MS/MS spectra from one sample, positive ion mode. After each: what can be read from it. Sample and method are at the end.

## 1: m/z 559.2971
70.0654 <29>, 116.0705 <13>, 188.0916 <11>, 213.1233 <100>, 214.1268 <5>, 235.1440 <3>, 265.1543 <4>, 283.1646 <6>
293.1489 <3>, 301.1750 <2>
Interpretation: Fragments with one fitting formula: 116.0705 C5H10NO2+, 70.0654 C4H8N+. Often a marker: 70.0654 (proline immonium); isomers are possible. Ranked ion formulas (unconfirmed): C25H43N4O10+ (95% of fragment height). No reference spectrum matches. Elutes at 61 s.

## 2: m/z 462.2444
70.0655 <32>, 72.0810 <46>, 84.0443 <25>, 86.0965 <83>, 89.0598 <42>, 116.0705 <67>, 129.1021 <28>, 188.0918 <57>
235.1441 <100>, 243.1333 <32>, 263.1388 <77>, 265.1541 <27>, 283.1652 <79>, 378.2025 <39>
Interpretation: Ion C20H36N3O9+, likely [M+H]+ of C20H35N3O9; structure open. Elutes at 62 s.
Structure candidates for C20H35N3O9 [M+H]+, most likely first: CC(C)CC(NC(=O)C(C)NCC(=O)C(O)C(O)C(O)CO)C(=O)N1CCCC1C(=O)O (in silico): 0.07; CCC(C)C(NC(=O)C(C)NCC(=O)C(O)C(O)C(O)CO)C(=O)N1CCCC1C(=O)O (in silico): 0.05; not listed: 0.88
Peaks: 378.2025 C19H28N3O5+; 283.1652 C14H23N2O4+; 265.1541 C14H21N2O3+; 243.1333 C11H19N2O4+; 235.1441 C13H19N2O2+; 188.0918 C8H14NO4+; 129.1021 C6H13N2O+; 116.0705 C5H10NO2+; 89.0598 C4H9O2+; 86.0965 C5H12N+; 84.0443 C4H6NO+; 72.0810 C4H10N+; 70.0655 C4H8N+

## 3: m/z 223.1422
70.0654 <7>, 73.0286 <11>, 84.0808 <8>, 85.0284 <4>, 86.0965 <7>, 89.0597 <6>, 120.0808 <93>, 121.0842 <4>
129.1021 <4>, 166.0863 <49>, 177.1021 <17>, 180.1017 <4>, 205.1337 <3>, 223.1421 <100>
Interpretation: Fragments with one fitting formula: 120.0808 C8H10N+, 89.0597 C4H9O2+, 86.0965 C5H12N+, 84.0808 C5H10N+, 73.0286 C3H5O2+, 70.0654 C4H8N+. Often a marker: 120.0808 (phenylalanine immonium); isomers are possible. No confident formula. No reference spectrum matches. Elutes at 58 s.

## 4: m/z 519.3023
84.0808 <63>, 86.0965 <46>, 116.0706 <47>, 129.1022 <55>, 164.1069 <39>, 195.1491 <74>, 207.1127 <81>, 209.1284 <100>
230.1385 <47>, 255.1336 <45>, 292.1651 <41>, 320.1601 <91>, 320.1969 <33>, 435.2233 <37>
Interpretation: Ion C23H43N4O9+, likely [M+H]+ of C23H42N4O9; structure open. This scan alone may not settle the call. Elutes at 63 s.
Peaks: 435.2233 C21H31N4O6+; 320.1969 C19H28O4+•; 255.1336 C12H19N2O4+; 230.1385 C11H20NO4+; 209.1284 C11H17N2O2+; 207.1127 C11H15N2O2+; 195.1491 C11H19N2O+; 164.1069 C10H14NO+; 129.1022 C6H13N2O+; 116.0706 C5H10NO2+; 86.0965 C5H12N+; 84.0808 C5H10N+

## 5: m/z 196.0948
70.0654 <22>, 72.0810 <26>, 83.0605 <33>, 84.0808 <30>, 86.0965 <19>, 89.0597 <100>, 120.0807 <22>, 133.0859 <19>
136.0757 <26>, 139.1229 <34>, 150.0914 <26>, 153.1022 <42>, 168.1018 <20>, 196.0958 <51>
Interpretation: Best ion formula, uncertain: C8H15NNaO3+. The call may need more than this one scan. Elutes at 71 s.
Structure candidates for C8H15NO3 [M+Na]+, most likely first: N-acetyl-l-leucine, CC(=O)NC(CC(C)C)C(=O)O: 0.17; N-Acetyl-allo-isoleucine, CCC(C)C(NC(C)=O)C(=O)O: 0.06; not listed: 0.77
Peaks: 196.0958 C8H15NNaO3+ (precursor); 136.0757 C8H10NO+; 120.0807 C8H10N+; 89.0597 C4H9O2+; 86.0965 C5H12N+; 84.0808 C5H10N+; 72.0810 C4H10N+; 70.0654 C4H8N+

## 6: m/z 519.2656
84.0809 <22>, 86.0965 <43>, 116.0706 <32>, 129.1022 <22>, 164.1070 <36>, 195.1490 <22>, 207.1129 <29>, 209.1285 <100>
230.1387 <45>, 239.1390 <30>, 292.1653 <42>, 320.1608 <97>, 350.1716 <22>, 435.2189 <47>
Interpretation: Fragments with one fitting formula: 164.1070 C10H14NO+, 129.1022 C6H13N2O+, 116.0706 C5H10NO2+, 86.0965 C5H12N+, 84.0809 C5H10N+. Often a marker: 86.0965 (leucine or isoleucine immonium), 84.0809 (lysine or pipecolate immonium); isomers are possible. Ranked ion formulas (unconfirmed): C22H39N4O10+ (100% of fragment height). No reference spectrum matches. Elutes at 58 s.

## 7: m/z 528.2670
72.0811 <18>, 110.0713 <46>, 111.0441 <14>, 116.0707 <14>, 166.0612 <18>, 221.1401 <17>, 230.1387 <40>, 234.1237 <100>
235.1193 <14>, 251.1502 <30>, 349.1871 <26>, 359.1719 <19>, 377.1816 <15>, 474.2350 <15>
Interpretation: Ion C23H38N5O9+, likely [M+H]+ of C23H37N5O9; structure open. Elutes at 58 s.
Structure candidates for C23H37N5O9 [M+H]+, most likely first: CC(C)CC(NCC(=O)C(O)C(O)C(O)CO)C(=O)NC(Cc1cnc[nH]1)C(=O)N1CCCC1C(=O)O (in silico): 0.17; CCC(C)C(NCC(=O)C(O)C(O)C(O)CO)C(=O)NC(Cc1cnc[nH]1)C(=O)N1CCCC1C(=O)O (in silico): 0.03; not listed: 0.80
Peaks: 474.2350 C23H32N5O6+; 359.1719 C20H25NO5+•; 251.1502 C12H19N4O2+; 235.1193 C11H15N4O2+; 234.1237 C12H16N3O2+; 221.1401 C11H17N4O+; 166.0612 C7H8N3O2+; 116.0707 C5H10NO2+; 111.0441 C6H7O2+; 110.0713 C5H8N3+; 72.0811 C4H10N+

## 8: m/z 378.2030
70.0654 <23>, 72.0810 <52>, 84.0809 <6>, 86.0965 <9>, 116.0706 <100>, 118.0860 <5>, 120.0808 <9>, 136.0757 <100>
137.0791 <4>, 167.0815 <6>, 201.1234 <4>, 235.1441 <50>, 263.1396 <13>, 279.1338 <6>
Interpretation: Tentatively Tyr-Val-Pro, CC(C)C(NC(=O)C(N)Cc1ccc(O)cc1)C(=O)N1CCCC1C(=O)O or a related isomer (C19H27N3O5, [M+H]+). Elutes at 64 s.
Structure candidates for C19H27N3O5 [M+H]+, most likely first: Val-Tyr-Pro, CC(C)C(N)C(=O)NC(Cc1ccc(O)cc1)C(=O)N1CCCC1C(=O)O: 0.27; Tyr-Val-Pro, CC(C)C(NC(=O)C(N)Cc1ccc(O)cc1)C(=O)N1CCCC1C(=O)O: 0.20; not listed: 0.53
Peaks: 279.1338 C14H19N2O4+; 263.1396 C14H19N2O3+; 235.1441 C13H19N2O2+; 201.1234 C9H17N2O3+; 167.0815 C8H11N2O2+; 136.0757 C8H10NO+; 120.0808 C8H10N+; 118.0860 C5H12NO2+; 116.0706 C5H10NO2+; 86.0965 C5H12N+; 84.0809 C5H10N+; 72.0810 C4H10N+; 70.0654 C4H8N+

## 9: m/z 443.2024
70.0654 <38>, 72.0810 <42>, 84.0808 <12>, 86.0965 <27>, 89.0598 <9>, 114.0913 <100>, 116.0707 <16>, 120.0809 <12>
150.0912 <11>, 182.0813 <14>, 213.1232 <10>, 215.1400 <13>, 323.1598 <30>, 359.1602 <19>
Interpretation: Best ion formula, uncertain: C20H31N2O9+. Another ion of the same compound would help confirm this. Elutes at 62 s.
Peaks: 359.1602 C19H23N2O5+; 323.1598 C16H23N2O5+; 215.1400 C10H19N2O3+; 213.1232 C10H17N2O3+; 182.0813 C9H12NO3+; 150.0912 C9H12NO+; 120.0809 C8H10N+; 116.0707 C5H10NO2+; 114.0913 C6H12NO+; 89.0598 C4H9O2+; 86.0965 C5H12N+; 84.0808 C5H10N+; 72.0810 C4H10N+; 70.0654 C4H8N+

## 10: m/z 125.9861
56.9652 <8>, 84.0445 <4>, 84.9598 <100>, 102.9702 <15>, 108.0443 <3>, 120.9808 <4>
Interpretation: Probably not a sample metabolite as such: calcium adduct ion, CaC3H4NO2+. Elutes at 66 s.

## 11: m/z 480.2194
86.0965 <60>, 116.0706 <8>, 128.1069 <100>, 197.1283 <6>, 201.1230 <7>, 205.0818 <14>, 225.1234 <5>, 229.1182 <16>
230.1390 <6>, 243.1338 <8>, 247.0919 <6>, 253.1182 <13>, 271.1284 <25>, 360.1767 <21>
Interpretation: Ion C19H34N3O11+, likely [M+H]+ of C19H33N3O11; structure open. Elutes at 61 s.
Peaks: 360.1767 C15H26N3O7+; 271.1284 C12H19N2O5+; 253.1182 C12H17N2O4+; 247.0919 C9H15N2O6+; 243.1338 C11H19N2O4+; 230.1390 C11H20NO4+; 229.1182 C10H17N2O4+; 225.1234 C11H17N2O3+; 205.0818 C7H13N2O5+; 201.1230 C9H17N2O3+; 197.1283 C10H17N2O2+; 128.1069 C7H14NO+; 116.0706 C5H10NO2+; 86.0965 C5H12N+

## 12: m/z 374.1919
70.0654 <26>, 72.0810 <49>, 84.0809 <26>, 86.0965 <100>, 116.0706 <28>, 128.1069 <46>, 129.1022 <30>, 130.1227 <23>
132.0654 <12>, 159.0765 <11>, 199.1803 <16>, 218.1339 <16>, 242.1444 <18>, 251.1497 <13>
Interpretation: Best ion formula, uncertain: C16H28N3O7+. This scan alone may not settle the call. Elutes at 54 s.
Peaks: 251.1497 C11H23O6+; 199.1803 C11H23N2O+; 159.0765 C6H11N2O3+; 132.0654 C5H10NO3+; 130.1227 C7H16NO+; 129.1022 C6H13N2O+; 128.1069 C7H14NO+; 116.0706 C5H10NO2+; 86.0965 C5H12N+; 84.0809 C5H10N+; 72.0810 C4H10N+; 70.0654 C4H8N+

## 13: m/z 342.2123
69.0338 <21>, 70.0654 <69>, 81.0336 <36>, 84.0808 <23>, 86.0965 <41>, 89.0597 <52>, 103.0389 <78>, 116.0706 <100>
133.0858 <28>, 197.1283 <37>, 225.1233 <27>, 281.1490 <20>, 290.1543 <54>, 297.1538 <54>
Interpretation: Best ion formula, uncertain: C14H32NO8+. This scan alone may not settle the call. Elutes at 56 s.
Peaks: 297.1538 C12H25O8+; 103.0389 C4H7O3+; 89.0597 C4H9O2+; 81.0336 C5H5O+; 69.0338 C4H5O+

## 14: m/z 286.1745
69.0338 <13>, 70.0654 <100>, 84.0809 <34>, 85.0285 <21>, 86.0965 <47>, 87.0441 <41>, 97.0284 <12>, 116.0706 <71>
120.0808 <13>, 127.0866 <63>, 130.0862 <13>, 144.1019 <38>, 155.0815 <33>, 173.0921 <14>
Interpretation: Ion C13H24N3O4+, likely [M+H]+ of C13H23N3O4; structure open. Elutes at 57 s.
Peaks: 173.0921 C7H13N2O3+; 155.0815 C7H11N2O2+; 144.1019 C7H14NO2+; 130.0862 C6H12NO2+; 127.0866 C6H11N2O+; 120.0808 C8H10N+; 116.0706 C5H10NO2+; 97.0284 C5H5O2+; 87.0441 C4H7O2+; 86.0965 C5H12N+; 85.0285 C4H5O2+; 84.0809 C5H10N+; 70.0654 C4H8N+; 69.0338 C4H5O+

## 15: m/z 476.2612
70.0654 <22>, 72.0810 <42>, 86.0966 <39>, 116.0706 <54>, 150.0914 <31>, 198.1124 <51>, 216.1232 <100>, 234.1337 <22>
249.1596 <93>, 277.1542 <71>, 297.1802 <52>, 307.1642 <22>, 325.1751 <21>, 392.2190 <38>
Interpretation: Ion C21H38N3O9+, likely [M+H]+ of C21H37N3O9; structure open. Elutes at 60 s.
Structure candidates for C21H37N3O9 [M+H]+, most likely first: CC(C)C(NCC(=O)C(O)C(O)C(O)CO)C(=O)NC(C(=O)N1CCCC1C(=O)O)C(C)C (in silico): 0.11; not listed: 0.89
Peaks: 392.2190 C20H30N3O5+; 325.1751 C16H25N2O5+; 297.1802 C15H25N2O4+; 249.1596 C14H21N2O2+; 234.1337 C10H20NO5+; 216.1232 C10H18NO4+; 198.1124 C10H16NO3+; 150.0914 C9H12NO+; 116.0706 C5H10NO2+; 86.0966 C5H12N+; 72.0810 C4H10N+; 70.0654 C4H8N+

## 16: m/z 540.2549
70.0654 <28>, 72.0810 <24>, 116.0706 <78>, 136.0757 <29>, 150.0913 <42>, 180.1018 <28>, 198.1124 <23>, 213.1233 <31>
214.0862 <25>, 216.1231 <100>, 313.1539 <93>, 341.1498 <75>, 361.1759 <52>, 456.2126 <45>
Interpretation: Ion C25H38N3O10+, likely [M+H]+ of C25H37N3O10; structure open. Elutes at 64 s.
Structure candidates for C25H37N3O10 [M+H]+, most likely first: CC(C)C(NCC(=O)C(O)C(O)C(O)CO)C(=O)NC(Cc1ccc(O)cc1)C(=O)N1CCCC1C(=O)O (in silico): 0.11; CC(C)C(NC(=O)C(Cc1ccc(O)cc1)NCC(=O)C(O)C(O)C(O)CO)C(=O)N1CCCC1C(=O)O (in silico): 0.06; not listed: 0.83
Peaks: 456.2126 C24H30N3O6+; 361.1759 C19H25N2O5+; 313.1539 C18H21N2O3+; 216.1231 C10H18NO4+; 214.0862 C13H12NO2+; 213.1233 C10H17N2O3+; 198.1124 C10H16NO3+; 180.1018 C10H14NO2+; 150.0913 C9H12NO+; 136.0757 C8H10NO+; 116.0706 C5H10NO2+; 72.0810 C4H10N+; 70.0654 C4H8N+

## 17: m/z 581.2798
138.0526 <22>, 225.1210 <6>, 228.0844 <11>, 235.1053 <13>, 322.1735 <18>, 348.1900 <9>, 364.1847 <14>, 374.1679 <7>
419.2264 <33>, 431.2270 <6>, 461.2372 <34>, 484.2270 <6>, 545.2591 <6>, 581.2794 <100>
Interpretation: Ion C25H42N4NaO10+, likely [M+Na]+ of C25H42N4O10; structure open. Elutes at 65 s.
Peaks: 581.2794 C25H42N4NaO10+ (precursor); 419.2264 C19H32N4NaO5+; 374.1679 C17H25N3NaO5+; 322.1735 C14H25N3NaO4+; 235.1053 C10H16N2NaO3+; 228.0844 C8H15NNaO5+; 225.1210 C9H18N2NaO3+; 138.0526 C5H9NNaO2+

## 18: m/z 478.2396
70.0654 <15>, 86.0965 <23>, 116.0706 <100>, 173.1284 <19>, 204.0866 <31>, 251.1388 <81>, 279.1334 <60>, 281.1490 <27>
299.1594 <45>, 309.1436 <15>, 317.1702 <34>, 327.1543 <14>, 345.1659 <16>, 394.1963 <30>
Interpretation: Ion C20H36N3O10+, likely [M+H]+ of C20H35N3O10; structure open. Elutes at 64 s.
Structure candidates for C20H35N3O10 [M+H]+, most likely first: CC(C)CC(NC(=O)C(CO)NCC(=O)C(O)C(O)C(O)CO)C(=O)N1CCCC1C(=O)O (in silico): 0.07; CCC(C)C(NC(=O)C(CO)NCC(=O)C(O)C(O)C(O)CO)C(=O)N1CCCC1C(=O)O (in silico): 0.03; not listed: 0.90
Peaks: 394.1963 C19H28N3O6+; 345.1659 C15H25N2O7+; 327.1543 C15H23N2O6+; 317.1702 C14H25N2O6+; 299.1594 C14H23N2O5+; 281.1490 C14H21N2O4+; 251.1388 C13H19N2O3+; 204.0866 C8H14NO5+; 173.1284 C8H17N2O2+; 116.0706 C5H10NO2+; 86.0965 C5H12N+; 70.0654 C4H8N+

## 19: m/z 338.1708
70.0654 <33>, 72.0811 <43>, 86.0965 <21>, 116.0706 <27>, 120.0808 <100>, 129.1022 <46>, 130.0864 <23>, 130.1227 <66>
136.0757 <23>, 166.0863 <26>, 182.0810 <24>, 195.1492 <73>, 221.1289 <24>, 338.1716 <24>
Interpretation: Best ion formula, uncertain: C16H24N3O5+. Elutes at 58 s.
Structure candidates for C16H23N3O5 [M+H]+, most likely first: Gly-Val-Tyr, CC(C)C(NC(=O)CN)C(=O)NC(Cc1ccc(O)cc1)C(=O)O: 0.14; Thr-Phe-Ala, CC(NC(=O)C(Cc1ccccc1)NC(=O)C(N)C(C)O)C(=O)O: 0.05; Thr-Ala-Phe, CC(NC(=O)C(N)C(C)O)C(=O)NC(Cc1ccccc1)C(=O)O: 0.04; Ala-Thr-Phe, CC(N)C(=O)NC(C(=O)NC(Cc1ccccc1)C(=O)O)C(C)O: 0.03; not listed: 0.74
Peaks: 338.1716 C16H24N3O5+ (precursor); 221.1289 C12H17N2O2+; 195.1492 C11H19N2O+; 182.0810 C9H12NO3+; 166.0863 C9H12NO2+; 136.0757 C8H10NO+; 130.1227 C7H16NO+; 130.0864 C6H12NO2+; 129.1022 C6H13N2O+; 120.0808 C8H10N+; 116.0706 C5H10NO2+; 86.0965 C5H12N+; 72.0811 C4H10N+; 70.0654 C4H8N+

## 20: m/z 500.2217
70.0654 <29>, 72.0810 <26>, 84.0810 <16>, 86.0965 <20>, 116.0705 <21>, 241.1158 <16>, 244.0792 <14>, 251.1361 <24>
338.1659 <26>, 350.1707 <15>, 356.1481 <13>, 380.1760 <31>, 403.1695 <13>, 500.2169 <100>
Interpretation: Fragments with one fitting formula: 116.0705 C5H10NO2+, 86.0965 C5H12N+, 84.0810 C5H10N+, 72.0810 C4H10N+, 70.0654 C4H8N+. Often a marker: 86.0965 (leucine or isoleucine immonium), 84.0810 (lysine or pipecolate immonium), 70.0654 (proline immonium); isomers are possible. No confident formula. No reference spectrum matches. Elutes at 68 s.

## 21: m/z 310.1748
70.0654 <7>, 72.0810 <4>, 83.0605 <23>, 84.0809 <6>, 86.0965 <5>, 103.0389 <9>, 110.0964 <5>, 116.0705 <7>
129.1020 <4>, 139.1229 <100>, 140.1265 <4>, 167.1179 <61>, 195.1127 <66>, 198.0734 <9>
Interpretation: Best ion formula, uncertain: C15H24N3O4+. The call may need more than this one scan. Elutes at 71 s.
Structure candidates for C15H23N3O4 [M+H]+, most likely first: Pro-Pro-Pro, O=C(O)C1CCCN1C(=O)C1CCCN1C(=O)C1CCCN1: 0.41; not listed: 0.59
Peaks: 195.1127 C10H15N2O2+; 167.1179 C9H15N2O+; 139.1229 C8H15N2+; 116.0705 C5H10NO2+; 110.0964 C7H12N+; 103.0389 C4H7O3+; 86.0965 C5H12N+; 84.0809 C5H10N+; 83.0605 C4H7N2+; 72.0810 C4H10N+; 70.0654 C4H8N+

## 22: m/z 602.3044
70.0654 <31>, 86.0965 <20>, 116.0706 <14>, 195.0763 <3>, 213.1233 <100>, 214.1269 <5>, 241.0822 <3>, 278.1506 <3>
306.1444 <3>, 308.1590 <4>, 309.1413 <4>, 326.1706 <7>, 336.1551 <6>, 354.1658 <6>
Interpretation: Fragments with one fitting formula: 116.0706 C5H10NO2+, 86.0965 C5H12N+, 70.0654 C4H8N+. Often a marker: 86.0965 (leucine or isoleucine immonium), 70.0654 (proline immonium); isomers are possible. No confident formula. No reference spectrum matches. Elutes at 67 s.

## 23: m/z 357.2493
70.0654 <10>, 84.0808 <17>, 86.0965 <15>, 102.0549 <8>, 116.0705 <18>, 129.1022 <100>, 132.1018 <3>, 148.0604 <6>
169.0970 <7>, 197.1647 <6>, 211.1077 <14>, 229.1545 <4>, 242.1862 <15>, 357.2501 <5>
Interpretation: Tentatively Lys-Leu-Pro, CC(C)CC(NC(=O)C(N)CCCCN)C(=O)N1CCCC1C(=O)O or a related isomer (C17H32N4O4, [M+H]+). Class: Carboxylic acids and derivatives. Elutes at 67 s.
Structure candidates for C17H32N4O4 [M+H]+, most likely first: Lys-Leu-Pro, CC(C)CC(NC(=O)C(N)CCCCN)C(=O)N1CCCC1C(=O)O: 0.11; Lys-Ile-Pro, CCC(C)C(NC(=O)C(N)CCCCN)C(=O)N1CCCC1C(=O)O: 0.11; not listed: 0.78
Peaks: 357.2501 C17H33N4O4+ (precursor); 242.1862 C12H24N3O2+; 211.1077 C10H15N2O3+; 197.1647 C11H21N2O+; 169.0970 C8H13N2O2+; 148.0604 C5H10NO4+; 129.1022 C6H13N2O+; 116.0705 C5H10NO2+; 102.0549 C4H8NO2+; 86.0965 C5H12N+; 84.0808 C5H10N+; 70.0654 C4H8N+

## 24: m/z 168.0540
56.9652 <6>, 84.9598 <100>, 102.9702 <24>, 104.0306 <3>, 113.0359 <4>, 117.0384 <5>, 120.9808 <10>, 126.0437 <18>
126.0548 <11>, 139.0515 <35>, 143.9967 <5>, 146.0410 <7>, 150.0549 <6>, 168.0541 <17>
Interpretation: Likely metal adduct ion. Elutes at 67 s.

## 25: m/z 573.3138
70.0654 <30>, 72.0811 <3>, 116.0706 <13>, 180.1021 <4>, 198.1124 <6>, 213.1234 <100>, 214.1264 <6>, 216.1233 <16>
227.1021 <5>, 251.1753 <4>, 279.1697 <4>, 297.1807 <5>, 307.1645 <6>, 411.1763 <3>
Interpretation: Ion C26H45N4O10+, likely [M+H]+ of C26H44N4O10; structure open. Elutes at 65 s.
Peaks: 307.1645 C16H23N2O4+; 297.1807 C15H25N2O4+; 279.1697 C15H23N2O3+; 227.1021 C10H15N2O4+; 216.1233 C10H18NO4+; 213.1234 C10H17N2O3+; 198.1124 C10H16NO3+; 180.1021 C10H14NO2+; 116.0706 C5H10NO2+; 70.0654 C4H8N+

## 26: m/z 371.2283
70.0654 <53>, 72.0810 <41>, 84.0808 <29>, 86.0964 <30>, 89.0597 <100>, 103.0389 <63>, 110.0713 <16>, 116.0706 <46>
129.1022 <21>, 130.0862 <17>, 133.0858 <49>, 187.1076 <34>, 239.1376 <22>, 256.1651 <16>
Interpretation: Fragments with one fitting formula: 130.0862 C6H12NO2+, 129.1022 C6H13N2O+, 116.0706 C5H10NO2+, 103.0389 C4H7O3+, 89.0597 C4H9O2+, 86.0964 C5H12N+, 84.0808 C5H10N+, 72.0810 C4H10N+, 70.0654 C4H8N+. Often a marker: 89.0597 (polyethylene glycol unit), 86.0964 (leucine or isoleucine immonium), 84.0808 (lysine or pipecolate immonium); isomers are possible. Ranked ion formulas (unconfirmed): C17H31N4O5+ (92% of fragment height). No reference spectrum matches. Elutes at 69 s.

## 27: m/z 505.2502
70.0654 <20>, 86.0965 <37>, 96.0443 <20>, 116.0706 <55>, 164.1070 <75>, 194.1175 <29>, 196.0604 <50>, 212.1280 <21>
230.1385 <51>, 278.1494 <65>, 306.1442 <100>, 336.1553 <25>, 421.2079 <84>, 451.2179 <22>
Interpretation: Best ion formula, uncertain: C21H37N4O10+. Elutes at 55 s.
Peaks: 451.2179 C21H31N4O7+; 336.1553 C18H24O6+•; 278.1494 C14H20N3O3+; 230.1385 C11H20NO4+; 212.1280 C11H18NO3+; 196.0604 C9H10NO4+; 194.1175 C11H16NO2+; 164.1070 C10H14NO+; 116.0706 C5H10NO2+; 96.0443 C5H6NO+; 86.0965 C5H12N+; 70.0654 C4H8N+

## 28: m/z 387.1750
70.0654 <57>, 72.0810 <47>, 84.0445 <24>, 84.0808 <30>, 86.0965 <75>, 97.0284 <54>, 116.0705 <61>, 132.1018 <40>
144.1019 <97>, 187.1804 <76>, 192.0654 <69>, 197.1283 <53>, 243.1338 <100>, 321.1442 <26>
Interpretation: Fragments with one fitting formula: 144.1019 C7H14NO2+, 132.1018 C6H14NO2+, 116.0705 C5H10NO2+, 97.0284 C5H5O2+, 86.0965 C5H12N+, 84.0808 C5H10N+, 84.0445 C4H6NO+, 72.0810 C4H10N+, 70.0654 C4H8N+. Often a marker: 86.0965 (leucine or isoleucine immonium), 84.0808 (lysine or pipecolate immonium), 84.0445 (glutamate or glutamine fragment); isomers are possible. Ranked ion formulas (unconfirmed): C17H27N2O8+ (100% of fragment height). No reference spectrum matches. Elutes at 62 s.

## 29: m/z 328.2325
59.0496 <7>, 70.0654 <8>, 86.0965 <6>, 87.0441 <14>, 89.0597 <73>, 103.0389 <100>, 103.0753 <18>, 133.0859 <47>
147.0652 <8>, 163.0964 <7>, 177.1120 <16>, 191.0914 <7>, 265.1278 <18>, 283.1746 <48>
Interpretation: Ion C14H34NO7+, likely [M+NH4]+ of C14H30O7; structure open. Class: Organooxygen compounds. Elutes at 61 s.
Structure candidates for C14H30O7 [M+NH4]+, most likely first: CCOCCOCCOCCOCCOCCOCCO: 0.38; CCC(O)COCCOCCOCCOCCOCCO: 0.04; not listed: 0.58
Peaks: 283.1746 C12H27O7+; 177.1120 C8H17O4+; 163.0964 C7H15O4+; 147.0652 C6H11O4+; 103.0753 C5H11O2+; 103.0389 C4H7O3+; 89.0597 C4H9O2+; 87.0441 C4H7O2+; 59.0496 C3H7O+

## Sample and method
Organism or sample type: Homo sapiens
MS platform: Q Exactive
Study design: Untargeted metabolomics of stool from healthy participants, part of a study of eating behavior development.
Method: C18 RP-UHPLC, Q Exactive, positive mode
Extract: ethanol-water (9:1)
Clinical group: healthy
Material: stool
Data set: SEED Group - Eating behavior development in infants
